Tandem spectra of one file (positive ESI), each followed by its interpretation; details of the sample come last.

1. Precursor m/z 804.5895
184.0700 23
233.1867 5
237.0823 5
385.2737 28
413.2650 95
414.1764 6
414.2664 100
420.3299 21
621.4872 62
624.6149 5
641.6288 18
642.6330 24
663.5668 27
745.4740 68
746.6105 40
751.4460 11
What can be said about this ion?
Tentative composition C47H83NO7P+. A better scan would help confirm this. tR 7.8 min.
Fragment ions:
m/z 642.6330 C44H82O2+•
m/z 414.2664 C25H36NO4+
m/z 413.2650 C19H42O7P+

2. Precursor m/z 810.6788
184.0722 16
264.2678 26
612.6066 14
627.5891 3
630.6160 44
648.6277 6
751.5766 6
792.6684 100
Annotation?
A weak lead: HexCer 42:2;O2, C48H91NO8, [M+H]+. tR 7.8 min.
Fragment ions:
m/z 792.6684 C48H90NO7+ (loss of H2O)
m/z 648.6277 C42H82NO3+
m/z 630.6160 C42H80NO2+
m/z 612.6066 C42H78NO+
m/z 264.2678 C18H34N+
m/z 184.0722 C9H12O4+•

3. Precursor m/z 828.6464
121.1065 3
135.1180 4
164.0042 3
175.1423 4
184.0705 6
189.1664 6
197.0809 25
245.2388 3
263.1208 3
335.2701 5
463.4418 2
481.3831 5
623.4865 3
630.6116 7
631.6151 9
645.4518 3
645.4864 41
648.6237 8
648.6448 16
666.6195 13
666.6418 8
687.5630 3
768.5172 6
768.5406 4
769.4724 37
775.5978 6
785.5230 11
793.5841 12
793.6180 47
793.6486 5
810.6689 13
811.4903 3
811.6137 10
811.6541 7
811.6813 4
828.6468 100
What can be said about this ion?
Tentative composition C47H91NO8P+. A better scan would help confirm this. tR 7.9 min.

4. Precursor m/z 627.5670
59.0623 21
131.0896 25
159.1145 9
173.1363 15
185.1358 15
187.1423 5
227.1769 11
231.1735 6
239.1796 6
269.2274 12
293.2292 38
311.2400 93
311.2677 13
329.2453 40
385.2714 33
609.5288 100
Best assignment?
Tentative composition C37H75N2O5+. This ion alone may not settle the call. tR 7.9 min.

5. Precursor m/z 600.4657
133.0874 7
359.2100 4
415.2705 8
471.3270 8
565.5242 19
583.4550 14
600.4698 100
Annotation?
Tentative composition C30H66NO10+. A better scan would help confirm this. tR 7.9 min.

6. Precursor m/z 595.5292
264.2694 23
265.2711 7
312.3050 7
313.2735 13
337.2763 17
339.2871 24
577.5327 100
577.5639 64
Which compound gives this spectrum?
The ion is C37H71O5+. A better scan would help confirm this. tR 8.0 min.

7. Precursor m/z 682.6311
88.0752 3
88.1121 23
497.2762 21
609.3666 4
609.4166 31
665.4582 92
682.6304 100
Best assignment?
Tentative composition C42H84NO5+. tR 8.0 min.

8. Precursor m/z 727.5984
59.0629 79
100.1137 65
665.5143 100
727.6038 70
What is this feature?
Tentative composition C45H79N2O5+. This ion alone may not settle the call. tR 8.0 min.

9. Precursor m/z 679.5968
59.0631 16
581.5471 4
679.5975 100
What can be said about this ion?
Tentative composition C41H79N2O5+. This ion alone may not settle the call. tR 8.0 min.

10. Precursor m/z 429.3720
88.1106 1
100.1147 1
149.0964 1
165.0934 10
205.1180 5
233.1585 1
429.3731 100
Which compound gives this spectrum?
Tentative composition C29H49O2+. A better scan would help confirm this. tR 8.1 min.

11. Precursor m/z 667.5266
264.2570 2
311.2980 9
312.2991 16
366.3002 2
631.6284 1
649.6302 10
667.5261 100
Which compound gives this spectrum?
The ion is C41H72NaO5+. This ion alone may not settle the call. tR 8.1 min.

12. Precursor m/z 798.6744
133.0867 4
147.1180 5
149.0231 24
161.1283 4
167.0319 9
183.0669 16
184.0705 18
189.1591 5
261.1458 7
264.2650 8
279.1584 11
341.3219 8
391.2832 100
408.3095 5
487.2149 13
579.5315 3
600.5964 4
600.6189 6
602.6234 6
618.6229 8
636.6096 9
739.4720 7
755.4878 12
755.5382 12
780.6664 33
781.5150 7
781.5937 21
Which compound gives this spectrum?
Likely the lipid HexCer 41:1;O2 (C47H91NO8, [M+H]+). A better scan would help confirm this. tR 8.1 min.
Fragment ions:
m/z 780.6664 C47H90NO7+ (loss of H2O)
m/z 636.6096 C44H78NO+
m/z 618.6229 C41H80NO2+
m/z 602.6234 C41H80NO+
m/z 600.5964 C37H78NO4+
m/z 408.3095 C24H42NO4+
m/z 391.2832 C24H39O4+
m/z 341.3219 C25H41+
m/z 279.1584 C16H23O4+
m/z 183.0669 C12H9NO+•
m/z 149.0231 C8H5O3+

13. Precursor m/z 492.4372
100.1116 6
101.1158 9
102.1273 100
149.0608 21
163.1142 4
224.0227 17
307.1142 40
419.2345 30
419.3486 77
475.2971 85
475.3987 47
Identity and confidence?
Tentative composition C31H58NO3+. tR 8.2 min.

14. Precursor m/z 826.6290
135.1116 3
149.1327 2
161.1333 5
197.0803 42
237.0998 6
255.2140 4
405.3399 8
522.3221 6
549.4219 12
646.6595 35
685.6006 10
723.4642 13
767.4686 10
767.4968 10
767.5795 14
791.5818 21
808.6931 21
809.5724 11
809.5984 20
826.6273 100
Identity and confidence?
Fragments with one fitting formula: 161.1333 C12H17+, 135.1116 C5H15N2O2+. No confident formula. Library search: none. tR 8.2 min.

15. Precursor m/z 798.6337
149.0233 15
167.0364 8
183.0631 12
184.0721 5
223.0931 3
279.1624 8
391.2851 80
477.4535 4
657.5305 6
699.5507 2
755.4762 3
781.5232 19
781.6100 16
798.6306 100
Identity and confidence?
A weak lead: PC O-36:0, C44H90NO7P, [M+Na]+. This ion alone may not settle the call. tR 8.3 min.
Fragment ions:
m/z 798.6306 C44H90NNaO7P+ precursor
m/z 781.6100 C44H87NaO7P+ (loss of NH3)
m/z 391.2851 C24H39O4+
m/z 183.0631 C7H12NaO4+
m/z 149.0233 C8H5O3+

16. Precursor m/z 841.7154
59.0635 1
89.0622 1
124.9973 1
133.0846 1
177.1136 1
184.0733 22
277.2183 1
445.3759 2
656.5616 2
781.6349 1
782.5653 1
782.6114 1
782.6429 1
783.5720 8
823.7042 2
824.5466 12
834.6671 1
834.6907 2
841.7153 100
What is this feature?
Likely the lipid SM 44:2;O2 (C49H97N2O6P, [M+H]+). tR 8.3 min.
Fragment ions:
m/z 841.7153 C49H98N2O6P+ precursor
m/z 823.7042 C49H96N2O5P+ (loss of H2O)
m/z 782.6429 C46H89NO6P+ (loss of C3H9N)
m/z 277.2183 C18H29O2+
m/z 184.0733 C5H15NO4P+

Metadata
Sample origin: Rattus norvegicus
Study design: Rats selectively bred for low (LCR) or high (HCR) running capacity were sampled at rest or after 10 minutes of exercise. Mitochondria isolated from gastrocnemius muscle were profiled by lipidomics-style LC-MS. The design compares exercise versus rest and the two lines.
Material: isolated skeletal muscle mitochondria (gastrocnemius)
Strain: low capacity runner (LCR)
Method: positive mode
Treatment: rest (no exercise)
Study: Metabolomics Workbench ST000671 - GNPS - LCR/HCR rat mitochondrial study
